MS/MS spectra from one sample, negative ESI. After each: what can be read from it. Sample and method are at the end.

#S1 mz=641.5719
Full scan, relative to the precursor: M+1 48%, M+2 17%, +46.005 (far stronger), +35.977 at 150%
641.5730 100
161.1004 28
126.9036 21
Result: The ion is C39H77O6-. A better scan would help confirm this. Eluted at 608 s.

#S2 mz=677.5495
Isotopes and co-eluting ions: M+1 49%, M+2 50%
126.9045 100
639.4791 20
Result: Likely inorganic or metal-containing ion. A better scan would help confirm this. (p = 0.78). Eluted at 606 s.

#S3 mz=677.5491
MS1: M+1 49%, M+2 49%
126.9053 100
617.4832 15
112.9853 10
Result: Likely inorganic or metal-containing ion. (p = 0.80). Eluted at 608 s.

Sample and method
Source: Asparagopsis taxiformis
Instrument: Bruker timsTOF
Time: Summer
Material: gametophyte thalli
Sampling year: 2022
Sample: month: 8; chromatography: Reversed phase; Phenomenex Kinetex C18 (50 x 2.1mm,1.7um)
Study: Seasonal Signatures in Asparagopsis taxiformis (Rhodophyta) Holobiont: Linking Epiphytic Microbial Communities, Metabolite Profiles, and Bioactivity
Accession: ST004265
